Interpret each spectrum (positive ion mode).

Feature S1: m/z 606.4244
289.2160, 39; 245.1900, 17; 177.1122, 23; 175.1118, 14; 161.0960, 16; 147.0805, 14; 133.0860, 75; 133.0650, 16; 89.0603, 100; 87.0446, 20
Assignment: Small ions: 89.0603 C4H9O2+, 87.0446 C4H7O2+. Often a marker: 89.0603 (polyethylene glycol unit); isomers are possible. Formula: undetermined. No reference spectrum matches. RT = 4.5 min

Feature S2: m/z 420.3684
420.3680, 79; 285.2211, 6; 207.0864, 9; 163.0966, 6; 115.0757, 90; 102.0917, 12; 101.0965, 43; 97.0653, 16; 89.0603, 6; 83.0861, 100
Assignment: Tentative composition C23H50NO5+. RT = 4.5 min.
Assigned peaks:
- 83.0861 C6H11+
- 97.0653 C6H9O+
- 101.0965 C6H13O+
- 102.0917 C5H12NO+
- 115.0757 C6H11O2+
- 163.0966 C7H15O4+
- 420.3680 C23H50NO5+ precursor

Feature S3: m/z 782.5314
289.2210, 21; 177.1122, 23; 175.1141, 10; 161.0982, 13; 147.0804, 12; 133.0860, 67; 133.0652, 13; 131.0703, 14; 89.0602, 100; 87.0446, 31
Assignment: Small ions: 131.0703 C6H11O3+, 89.0602 C4H9O2+, 87.0446 C4H7O2+. Often a marker: 89.0602 (polyethylene glycol unit); isomers are possible. Formula: undetermined. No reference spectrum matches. RT = 4.5 min

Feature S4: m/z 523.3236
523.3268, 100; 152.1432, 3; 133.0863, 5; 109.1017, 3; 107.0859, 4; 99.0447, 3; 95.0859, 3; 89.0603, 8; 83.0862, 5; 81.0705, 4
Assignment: C27H48NaO8+; most likely C27H48O8 as [M+Na]+. No structure assigned. This ion alone may not settle the call. RT = 4.5 min.
Assigned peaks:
- 81.0705 C6H9+
- 83.0862 C6H11+
- 95.0859 C7H11+
- 99.0447 C5H7O2+
- 107.0859 C8H11+
- 109.1017 C8H13+
- 523.3268 C27H48NaO8+ precursor

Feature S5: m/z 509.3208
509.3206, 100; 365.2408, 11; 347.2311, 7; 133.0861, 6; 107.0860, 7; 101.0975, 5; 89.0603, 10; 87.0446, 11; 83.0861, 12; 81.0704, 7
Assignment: Small ions: 107.0860 C8H11+, 89.0603 C4H9O2+, 87.0446 C4H7O2+, 83.0861 C6H11+, 81.0704 C6H9+. Often a marker: 89.0603 (polyethylene glycol unit); isomers are possible. Candidate ion formulas, none certain: C27H45N2O7+, score 0.10. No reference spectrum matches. RT = 4.6 min

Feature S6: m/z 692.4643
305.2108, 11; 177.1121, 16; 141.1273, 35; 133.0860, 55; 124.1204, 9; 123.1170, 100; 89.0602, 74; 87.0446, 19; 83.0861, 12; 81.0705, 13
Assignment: Small ions: 141.1273 C9H17O+, 123.1170 C9H15+, 89.0602 C4H9O2+, 87.0446 C4H7O2+, 83.0861 C6H11+, 81.0705 C6H9+. Often a marker: 89.0602 (polyethylene glycol unit); isomers are possible. Formula: undetermined. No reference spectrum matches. RT = 4.6 min

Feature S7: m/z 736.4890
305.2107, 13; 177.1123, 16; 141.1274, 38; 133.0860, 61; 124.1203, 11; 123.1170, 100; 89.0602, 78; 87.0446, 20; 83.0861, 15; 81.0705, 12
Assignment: Small ions: 141.1274 C9H17O+, 123.1170 C9H15+, 89.0602 C4H9O2+, 87.0446 C4H7O2+, 83.0861 C6H11+, 81.0705 C6H9+. Often a marker: 89.0602 (polyethylene glycol unit); isomers are possible. Candidate ion formulas, none certain: C39H72NNaO8P+, score 0.20. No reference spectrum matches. RT = 4.7 min

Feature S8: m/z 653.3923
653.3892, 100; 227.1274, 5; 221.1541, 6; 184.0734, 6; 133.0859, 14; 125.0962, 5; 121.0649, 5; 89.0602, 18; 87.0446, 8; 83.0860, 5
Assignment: Small ions: 125.0962 C8H13O+, 121.0649 C8H9O+, 89.0602 C4H9O2+, 87.0446 C4H7O2+, 83.0860 C6H11+. Often a marker: 89.0602 (polyethylene glycol unit); isomers are possible. Formula: undetermined. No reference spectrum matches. RT = 4.7 min

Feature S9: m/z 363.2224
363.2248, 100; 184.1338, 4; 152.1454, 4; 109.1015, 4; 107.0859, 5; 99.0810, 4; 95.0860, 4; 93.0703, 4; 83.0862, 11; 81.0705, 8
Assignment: Small ions: 109.1015 C8H13+, 107.0859 C8H11+, 99.0810 C6H11O+, 95.0860 C7H11+, 93.0703 C7H9+, 83.0862 C6H11+, 81.0705 C6H9+. Formula: undetermined. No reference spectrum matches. RT = 4.7 min

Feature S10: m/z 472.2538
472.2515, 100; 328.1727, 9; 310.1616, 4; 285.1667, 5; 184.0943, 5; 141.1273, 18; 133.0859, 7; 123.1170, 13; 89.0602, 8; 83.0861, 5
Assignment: Candidate ion formulas, none certain: C23H38NO9+, score 0.53. If C23H38NO9+: main product ions: 141.1273 C9H17O+, 123.1170 C9H15+, 89.0602 C4H9O2+, 83.0861 C6H11+. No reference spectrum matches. RT = 4.7 min

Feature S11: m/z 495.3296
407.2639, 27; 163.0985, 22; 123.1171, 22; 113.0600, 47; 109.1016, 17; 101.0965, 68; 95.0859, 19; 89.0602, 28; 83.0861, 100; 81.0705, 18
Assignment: Small ions: 123.1171 C9H15+, 113.0600 C6H9O2+, 109.1016 C8H13+, 101.0965 C6H13O+, 95.0859 C7H11+, 89.0602 C4H9O2+, 83.0861 C6H11+, 81.0705 C6H9+. Often a marker: 89.0602 (polyethylene glycol unit); isomers are possible. Formula: undetermined. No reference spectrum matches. RT = 4.7 min

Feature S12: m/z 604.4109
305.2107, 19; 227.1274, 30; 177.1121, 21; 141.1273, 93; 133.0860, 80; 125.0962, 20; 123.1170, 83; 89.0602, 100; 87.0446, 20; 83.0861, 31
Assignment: Small ions: 125.0962 C8H13O+, 123.1170 C9H15+, 89.0602 C4H9O2+, 87.0446 C4H7O2+, 83.0861 C6H11+. Often a marker: 89.0602 (polyethylene glycol unit); isomers are possible. Formula: undetermined. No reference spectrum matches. RT = 4.7 min

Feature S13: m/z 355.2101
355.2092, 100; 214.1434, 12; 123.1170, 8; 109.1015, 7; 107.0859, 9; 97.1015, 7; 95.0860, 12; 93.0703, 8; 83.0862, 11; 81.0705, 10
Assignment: Small ions: 123.1170 C9H15+, 109.1015 C8H13+, 107.0859 C8H11+, 97.1015 C7H13+, 95.0860 C7H11+, 93.0703 C7H9+, 83.0862 C6H11+, 81.0705 C6H9+. Formula: undetermined. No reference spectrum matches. RT = 4.8 min

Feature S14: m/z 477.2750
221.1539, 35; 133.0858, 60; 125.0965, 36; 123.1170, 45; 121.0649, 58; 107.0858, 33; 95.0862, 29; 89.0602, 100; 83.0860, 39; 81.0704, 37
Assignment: Small ions: 125.0965 C8H13O+, 123.1170 C9H15+, 121.0649 C8H9O+, 107.0858 C8H11+, 95.0862 C7H11+, 89.0602 C4H9O2+, 83.0860 C6H11+, 81.0704 C6H9+. Often a marker: 89.0602 (polyethylene glycol unit); isomers are possible. Formula: undetermined. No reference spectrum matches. RT = 4.8 min

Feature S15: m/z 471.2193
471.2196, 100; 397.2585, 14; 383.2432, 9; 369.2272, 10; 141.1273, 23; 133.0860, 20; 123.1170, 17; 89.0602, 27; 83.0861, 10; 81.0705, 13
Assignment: Tentative composition C21H36NaO10+. This ion alone may not settle the call. RT = 4.8 min.
Assigned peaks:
- 81.0705 C6H9+
- 83.0861 C6H11+
- 89.0602 C4H9O2+
- 123.1170 C9H15+
- 141.1273 C9H17O+
- 369.2272 C20H33O6+
- 471.2196 C21H36NaO10+ precursor

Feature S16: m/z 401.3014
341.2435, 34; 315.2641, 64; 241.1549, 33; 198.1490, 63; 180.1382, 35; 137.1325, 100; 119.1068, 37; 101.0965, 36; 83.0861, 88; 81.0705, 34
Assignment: C21H41N2O5+; most likely C21H40N2O5 as [M+H]+. No structure assigned. Likely class: Carboxylic acids and derivatives. This scan alone may not settle the call. RT = 4.8 min.
Assigned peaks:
- 81.0705 C6H9+
- 83.0861 C6H11+
- 101.0965 C6H13O+
- 119.1068 C6H15O2+
- 137.1325 C10H17+
- 180.1382 C11H18NO+
- 198.1490 C11H20NO2+
- 241.1549 C12H21N2O3+
- 315.2641 C17H35N2O3+ loss of C4H6O2
- 341.2435 C18H33N2O4+ loss of C3H8O

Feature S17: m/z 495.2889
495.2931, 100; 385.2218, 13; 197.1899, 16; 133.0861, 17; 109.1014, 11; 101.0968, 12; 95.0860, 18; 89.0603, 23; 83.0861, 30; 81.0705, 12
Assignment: Small ions: 109.1014 C8H13+, 101.0968 C6H13O+, 95.0860 C7H11+, 89.0603 C4H9O2+, 83.0861 C6H11+, 81.0705 C6H9+. Often a marker: 89.0603 (polyethylene glycol unit); isomers are possible. Formula: undetermined. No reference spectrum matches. RT = 4.9 min

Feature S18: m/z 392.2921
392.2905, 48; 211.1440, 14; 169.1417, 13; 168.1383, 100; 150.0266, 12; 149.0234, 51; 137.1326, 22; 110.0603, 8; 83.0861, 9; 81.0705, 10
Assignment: Tentative composition C22H38N3O3+. This scan alone may not settle the call. RT = 4.9 min.
Assigned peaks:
- 81.0705 C6H9+
- 83.0861 C6H11+
- 110.0603 C6H8NO+
- 137.1326 C10H17+
- 149.0234 C8H5O3+
- 168.1383 C10H18NO+
- 211.1440 C11H19N2O2+
- 392.2905 C22H38N3O3+ precursor

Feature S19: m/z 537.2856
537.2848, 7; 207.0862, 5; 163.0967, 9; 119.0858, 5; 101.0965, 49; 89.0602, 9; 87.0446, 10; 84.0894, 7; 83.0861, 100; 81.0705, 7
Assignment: Small ions: 119.0858 C9H11+, 101.0965 C6H13O+, 89.0602 C4H9O2+, 87.0446 C4H7O2+, 83.0861 C6H11+, 81.0705 C6H9+. Candidate ion formulas, none certain: C32H41O7+, score 0.38. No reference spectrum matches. RT = 5.0 min

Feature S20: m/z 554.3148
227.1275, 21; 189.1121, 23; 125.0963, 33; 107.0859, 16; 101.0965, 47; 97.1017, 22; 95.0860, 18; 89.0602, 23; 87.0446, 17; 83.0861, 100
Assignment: Small ions: 125.0963 C8H13O+, 107.0859 C8H11+, 101.0965 C6H13O+, 97.1017 C7H13+, 95.0860 C7H11+, 89.0602 C4H9O2+, 87.0446 C4H7O2+, 83.0861 C6H11+. Often a marker: 89.0602 (polyethylene glycol unit); isomers are possible. Candidate ion formulas, none certain: C29H48NO7S+, score 0.37; C25H48NO12+, score 0.09. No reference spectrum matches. RT = 5.0 min

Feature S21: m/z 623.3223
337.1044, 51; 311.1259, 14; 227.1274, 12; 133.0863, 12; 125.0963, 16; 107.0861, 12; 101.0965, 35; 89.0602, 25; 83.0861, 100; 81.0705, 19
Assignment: Small ions: 125.0963 C8H13O+, 107.0861 C8H11+, 101.0965 C6H13O+, 89.0602 C4H9O2+, 83.0861 C6H11+, 81.0705 C6H9+. Often a marker: 89.0602 (polyethylene glycol unit); isomers are possible. Candidate ion formulas, none certain: C27H52NaO14+, score 0.18; C31H52NaO9S+, score 0.12. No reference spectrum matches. RT = 5.0 min

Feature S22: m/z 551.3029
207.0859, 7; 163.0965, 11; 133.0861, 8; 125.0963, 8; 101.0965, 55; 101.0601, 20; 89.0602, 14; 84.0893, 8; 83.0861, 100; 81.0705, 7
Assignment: Small ions: 125.0963 C8H13O+, 101.0965 C6H13O+, 101.0601 C5H9O2+, 89.0602 C4H9O2+, 83.0861 C6H11+, 81.0705 C6H9+. Candidate ion formulas, none certain: C30H47O7S+, score 0.10. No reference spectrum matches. RT = 5.0 min

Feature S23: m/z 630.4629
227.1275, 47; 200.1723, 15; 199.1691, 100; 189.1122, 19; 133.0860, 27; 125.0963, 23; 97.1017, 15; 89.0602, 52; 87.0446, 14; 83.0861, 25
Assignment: Small ions: 125.0963 C8H13O+, 97.1017 C7H13+, 89.0602 C4H9O2+, 87.0446 C4H7O2+, 83.0861 C6H11+. Often a marker: 89.0602 (polyethylene glycol unit); isomers are possible. Formula: undetermined. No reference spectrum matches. RT = 5.0 min

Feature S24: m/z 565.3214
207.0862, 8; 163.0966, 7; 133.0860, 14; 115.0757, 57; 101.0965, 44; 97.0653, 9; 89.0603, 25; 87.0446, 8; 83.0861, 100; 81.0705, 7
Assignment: Candidate ion formulas, none certain: C27H49O12+, score 0.82. If right, neutral C27H48O12, [M+H]+. If C27H49O12+: assigned ions: 207.0862 C8H15O6+, 163.0966 C7H15O4+, 115.0757 C6H11O2+, 101.0965 C6H13O+, 97.0653 C6H9O+, 89.0603 C4H9O2+, 87.0446 C4H7O2+, 83.0861 C6H11+, 81.0705 C6H9+. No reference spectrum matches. RT = 5.1 min

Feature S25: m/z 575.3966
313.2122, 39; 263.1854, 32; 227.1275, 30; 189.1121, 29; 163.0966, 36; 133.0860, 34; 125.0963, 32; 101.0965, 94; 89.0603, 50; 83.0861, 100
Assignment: Small ions: 125.0963 C8H13O+, 101.0965 C6H13O+, 89.0603 C4H9O2+, 83.0861 C6H11+. Often a marker: 89.0603 (polyethylene glycol unit); isomers are possible. Candidate ion formulas, none certain: C34H55O7+, score 0.20. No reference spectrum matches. RT = 5.1 min

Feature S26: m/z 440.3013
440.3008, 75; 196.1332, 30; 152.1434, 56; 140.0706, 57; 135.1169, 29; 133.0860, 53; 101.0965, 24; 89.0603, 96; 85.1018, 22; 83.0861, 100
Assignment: Candidate ion formulas, none certain: C24H42NO6+, score 0.83. If C24H42NO6+: main product ions: 196.1332 C11H18NO2+, 152.1434 C10H18N+, 135.1169 C10H15+, 101.0965 C6H13O+, 85.1018 C6H13+, 83.0861 C6H11+. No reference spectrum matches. RT = 5.1 min

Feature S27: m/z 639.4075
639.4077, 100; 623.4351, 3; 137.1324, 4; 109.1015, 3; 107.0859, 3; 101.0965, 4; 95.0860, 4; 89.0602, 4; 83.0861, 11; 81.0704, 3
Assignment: C33H60NaO10+; most likely C33H60O10 as [M+Na]+. No structure assigned. This scan alone may not settle the call. RT = 5.2 min.
Assigned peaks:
- 81.0704 C6H9+
- 83.0861 C6H11+
- 89.0602 C4H9O2+
- 95.0860 C7H11+
- 101.0965 C6H13O+
- 107.0859 C8H11+
- 109.1015 C8H13+
- 137.1324 C10H17+
- 639.4077 C33H60NaO10+ precursor
Ranked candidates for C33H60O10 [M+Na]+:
- Nonoxynol-9, CCCCCCCCCc1ccc(OCCOCCOCCOCCOCCOCCOCCOCCOCCO)cc1, p=0.26
- CCCCCCC(C)(C)c1ccc(OCCOCCOCCOCCOCCOCCOCCOCCOCCO)cc1, p=0.10
- CCC(C)(C)CC(C)(C)c1ccc(OCCOCCOCCOCCOCCOCCOCCOCCOCCO)cc1 (in silico), p=0.03
- not listed, p=0.61

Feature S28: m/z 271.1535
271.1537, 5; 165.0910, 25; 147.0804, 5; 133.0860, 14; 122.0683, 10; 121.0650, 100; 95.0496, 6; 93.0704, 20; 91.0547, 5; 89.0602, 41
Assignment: [M+H]+ of C14H22O5, probably 2-[2-[2-(2-phenoxyethoxy)ethoxy]ethoxy]ethanol, OCCOCCOCCOCCOc1ccccc1. RT = 5.5 min.
Assigned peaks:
- 89.0602 C4H9O2+ from *CCOCCO
- 91.0547 C7H7+
- 93.0704 C7H9+
- 95.0496 C6H7O+ from *Oc1ccccc1
- 121.0650 C8H9O+ from *CCOc1ccccc1
- 147.0804 C10H11O+
- 165.0910 C10H13O2+ from *CCOCCOc1ccccc1
- 271.1537 C14H23O5+ precursor
Ranked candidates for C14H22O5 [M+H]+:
- 2-[2-[2-(2-phenoxyethoxy)ethoxy]ethoxy]ethanol, OCCOCCOCCOCCOc1ccccc1, p=0.77
- not listed, p=0.23

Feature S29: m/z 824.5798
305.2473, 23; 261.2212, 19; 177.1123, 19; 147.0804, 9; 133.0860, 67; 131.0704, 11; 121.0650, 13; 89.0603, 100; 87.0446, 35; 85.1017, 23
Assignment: Small ions: 131.0704 C6H11O3+, 121.0650 C8H9O+, 89.0603 C4H9O2+, 87.0446 C4H7O2+, 85.1017 C6H13+. Often a marker: 89.0603 (polyethylene glycol unit); isomers are possible. Formula: undetermined. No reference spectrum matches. RT = 5.5 min

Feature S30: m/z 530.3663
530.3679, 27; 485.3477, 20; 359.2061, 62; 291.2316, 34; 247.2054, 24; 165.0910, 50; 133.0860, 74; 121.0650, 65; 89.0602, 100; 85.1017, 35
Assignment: Small ions: 121.0650 C8H9O+, 89.0602 C4H9O2+, 85.1017 C6H13+. Often a marker: 89.0602 (polyethylene glycol unit); isomers are possible. Candidate ion formulas, none certain: C26H53NNaO8+, score 0.16; C28H52NO8+, score 0.12. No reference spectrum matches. RT = 5.6 min

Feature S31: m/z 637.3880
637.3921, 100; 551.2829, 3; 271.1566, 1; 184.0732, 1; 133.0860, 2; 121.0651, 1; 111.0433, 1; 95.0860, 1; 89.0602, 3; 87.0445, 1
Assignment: Small ions: 121.0651 C8H9O+, 95.0860 C7H11+, 89.0602 C4H9O2+, 87.0445 C4H7O2+. Often a marker: 89.0602 (polyethylene glycol unit); isomers are possible. Formula: undetermined. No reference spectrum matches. RT = 5.6 min

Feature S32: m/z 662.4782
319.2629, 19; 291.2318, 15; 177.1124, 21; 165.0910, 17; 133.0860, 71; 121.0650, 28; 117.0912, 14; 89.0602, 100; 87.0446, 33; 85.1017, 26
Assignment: Small ions: 121.0650 C8H9O+, 117.0912 C6H13O2+, 89.0602 C4H9O2+, 87.0446 C4H7O2+, 85.1017 C6H13+. Often a marker: 89.0602 (polyethylene glycol unit); isomers are possible. Candidate ion formulas, none certain: C35H69NO8P+, score 0.12. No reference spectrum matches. RT = 5.6 min

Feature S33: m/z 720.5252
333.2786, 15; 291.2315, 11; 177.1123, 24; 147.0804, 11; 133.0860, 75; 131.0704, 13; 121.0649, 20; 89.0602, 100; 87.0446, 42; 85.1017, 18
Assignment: Tentative composition C38H74NO11+. RT = 5.7 min.
Assigned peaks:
- 85.1017 C6H13+
- 87.0446 C4H7O2+
- 121.0649 C8H9O+
- 131.0704 C6H11O3+
- 147.0804 C10H11O+
- 291.2315 C19H31O2+
- 333.2786 C22H37O2+
Ranked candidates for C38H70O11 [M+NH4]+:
- CCCCCCCCCCCCc1ccc(OCCOCCOCCOCCOCCOCCOCCOCCOCCOCCO)cc1 (in silico), p=0.22
- not listed, p=0.78

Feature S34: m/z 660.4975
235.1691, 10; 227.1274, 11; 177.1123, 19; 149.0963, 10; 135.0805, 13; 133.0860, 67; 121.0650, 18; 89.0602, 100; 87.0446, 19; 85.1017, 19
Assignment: Small ions: 149.0963 C10H13O+, 135.0805 C9H11O+, 121.0650 C8H9O+, 89.0602 C4H9O2+, 87.0446 C4H7O2+, 85.1017 C6H13+. Often a marker: 89.0602 (polyethylene glycol unit); isomers are possible. Formula: undetermined. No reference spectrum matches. RT = 5.9 min

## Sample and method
Listed for the study as a whole: Homo sapiens, environmental samples
Mass spectrometer: Orbitrap (Q-Exactive)
Study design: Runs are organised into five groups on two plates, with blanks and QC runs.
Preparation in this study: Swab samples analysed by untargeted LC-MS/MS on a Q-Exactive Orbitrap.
Material: swab
MassIVE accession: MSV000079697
